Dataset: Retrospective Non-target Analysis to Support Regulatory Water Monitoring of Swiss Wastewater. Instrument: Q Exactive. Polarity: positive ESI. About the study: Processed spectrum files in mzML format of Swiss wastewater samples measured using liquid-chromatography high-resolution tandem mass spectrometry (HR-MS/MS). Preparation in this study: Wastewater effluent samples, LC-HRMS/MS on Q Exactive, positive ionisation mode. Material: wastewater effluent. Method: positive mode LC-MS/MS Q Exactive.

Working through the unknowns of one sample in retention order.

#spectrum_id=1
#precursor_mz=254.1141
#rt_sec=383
104.1071; 0.052
198.0880; 1.000 <C8H12N3O3+ loss of C3H4O>
212.1036; 0.050 <C9H14N3O3+ loss of C2H2O>
223.0838; 0.107
236.0927; 0.043
237.0990; 0.390
Call: Ion formula C11H16N3O4+; adduct and structure open. This scan alone may not settle the call.

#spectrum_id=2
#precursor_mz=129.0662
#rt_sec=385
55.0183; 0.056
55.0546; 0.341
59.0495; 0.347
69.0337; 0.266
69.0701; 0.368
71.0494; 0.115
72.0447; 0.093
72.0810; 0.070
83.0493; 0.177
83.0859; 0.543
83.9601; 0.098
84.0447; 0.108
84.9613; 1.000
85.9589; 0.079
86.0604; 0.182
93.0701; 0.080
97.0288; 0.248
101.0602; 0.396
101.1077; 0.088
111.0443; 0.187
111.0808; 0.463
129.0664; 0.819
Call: Ion formula C5H9N2O2+; adduct and structure open.

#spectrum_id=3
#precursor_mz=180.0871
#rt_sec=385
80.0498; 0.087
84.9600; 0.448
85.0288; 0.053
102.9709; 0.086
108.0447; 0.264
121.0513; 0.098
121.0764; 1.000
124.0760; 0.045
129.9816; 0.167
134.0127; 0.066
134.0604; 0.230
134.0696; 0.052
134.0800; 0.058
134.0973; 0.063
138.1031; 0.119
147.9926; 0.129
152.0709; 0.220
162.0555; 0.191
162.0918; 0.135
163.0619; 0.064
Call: Best ion formula, uncertain: C6H14NO5+. The call may need more than this one scan. Some main peaks are unassigned, so the spectrum may be mixed.
